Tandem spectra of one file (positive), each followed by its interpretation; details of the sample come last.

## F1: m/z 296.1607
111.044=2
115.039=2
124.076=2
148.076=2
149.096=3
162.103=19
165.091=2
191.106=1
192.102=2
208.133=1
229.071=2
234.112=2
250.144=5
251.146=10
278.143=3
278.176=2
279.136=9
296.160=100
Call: Ion C14H22N3O4+, likely [M+H]+ of C14H21N3O4; structure open. A better scan would help confirm this. tR 188 s.
Candidates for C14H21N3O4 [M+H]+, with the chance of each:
Cc1cc2nc(N)n(CC(O)C(O)C(O)CO)c2cc1C (in silico) (17%)
none of these (83%)
Peak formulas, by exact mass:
296.160 precursor
234.112 C13H16NO3+ (CH6N2O lost)
208.133 C12H18NO2+ (C2H4N2O2 lost)
192.102 C11H14NO2+
191.106 C12H15O2+
165.091 C10H13O2+
162.103 C9H12N3+
149.096 C10H13O+
148.076 C9H10NO+
124.076 C7H10NO+
115.039 C5H7O3+
111.044 C6H7O2+

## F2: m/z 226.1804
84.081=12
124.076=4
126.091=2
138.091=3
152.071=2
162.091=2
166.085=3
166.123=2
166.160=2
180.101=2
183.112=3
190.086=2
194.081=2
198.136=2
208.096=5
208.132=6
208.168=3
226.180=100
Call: Ion C13H24NO2+, likely [M+H]+ of C13H23NO2; structure open. tR 189 s.

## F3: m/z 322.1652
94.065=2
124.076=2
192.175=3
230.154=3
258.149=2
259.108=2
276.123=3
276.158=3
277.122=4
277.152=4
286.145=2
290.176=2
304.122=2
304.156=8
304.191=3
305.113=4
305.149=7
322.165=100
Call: Tentative composition C17H24NO5+. tR 190 s.
Peak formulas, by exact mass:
322.165 precursor
286.145 C17H20NO3+ (2 H2O lost)
276.123 C15H18NO4+ (C2H6O lost)
258.149 C16H20NO2+ (CH2O2 + H2O lost)
230.154 C15H20NO+ (C2H4O4 lost)
192.175 C13H22N+
124.076 C7H10NO+
94.065 C6H8N+

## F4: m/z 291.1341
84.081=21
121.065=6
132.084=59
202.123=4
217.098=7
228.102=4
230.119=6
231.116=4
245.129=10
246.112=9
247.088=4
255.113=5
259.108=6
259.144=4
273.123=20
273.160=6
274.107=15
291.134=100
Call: Tentative composition C15H19N2O4+. tR 192 s.
Peak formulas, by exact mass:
291.134 precursor
274.107 C15H16NO4+ (NH3 lost)
273.123 C15H17N2O3+ (H2O lost)
259.108 C14H15N2O3+ (CH4O lost)
255.113 C15H15N2O2+ (2 H2O lost)
246.112 C14H16NO3+ (CH3NO lost)
245.129 C14H17N2O2+ (CH2O2 lost)
230.119 C14H16NO2+ (CH3NO2 lost)
228.102 C14H14NO2+ (CH5NO2 lost)
217.098 C12H13N2O2+ (C3H6O2 lost)
202.123 C13H16NO+ (C2H3NO3 lost)
121.065 C8H9O+
84.081 C5H10N+

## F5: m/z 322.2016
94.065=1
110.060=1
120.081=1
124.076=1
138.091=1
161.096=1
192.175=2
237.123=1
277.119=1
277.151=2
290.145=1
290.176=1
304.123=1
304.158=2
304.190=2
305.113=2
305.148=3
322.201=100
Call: Tentative composition C18H28NO4+. tR 192 s.
Peak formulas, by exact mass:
322.201 precursor
304.190 C18H26NO3+ (H2O lost)
290.176 C17H24NO3+ (CH4O lost)
192.175 C13H22N+
161.096 C11H13O+
138.091 C8H12NO+
124.076 C7H10NO+
120.081 C8H10N+
110.060 C6H8NO+
94.065 C6H8N+

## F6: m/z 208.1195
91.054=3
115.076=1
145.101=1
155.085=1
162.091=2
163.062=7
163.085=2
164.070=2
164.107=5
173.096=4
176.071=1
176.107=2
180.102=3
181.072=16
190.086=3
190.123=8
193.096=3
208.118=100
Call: Tentative composition C9H14N5O+. The call may need more than this one scan. tR 194 s.

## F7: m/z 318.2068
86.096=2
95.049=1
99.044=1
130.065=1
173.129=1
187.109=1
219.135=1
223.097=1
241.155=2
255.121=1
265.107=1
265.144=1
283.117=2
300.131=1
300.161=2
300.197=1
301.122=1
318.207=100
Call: Tentative composition C19H28NO3+. tR 194 s.

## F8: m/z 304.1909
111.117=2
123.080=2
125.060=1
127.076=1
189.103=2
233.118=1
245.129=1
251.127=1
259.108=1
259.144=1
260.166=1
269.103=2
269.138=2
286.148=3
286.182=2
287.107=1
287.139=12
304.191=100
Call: Tentative composition C18H26NO3+. The call may need more than this one scan. tR 196 s.

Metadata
Source given for the study: Ocean Environmental Samples
MS platform: Q Exactive
This injection: method: Q Exactive
Project: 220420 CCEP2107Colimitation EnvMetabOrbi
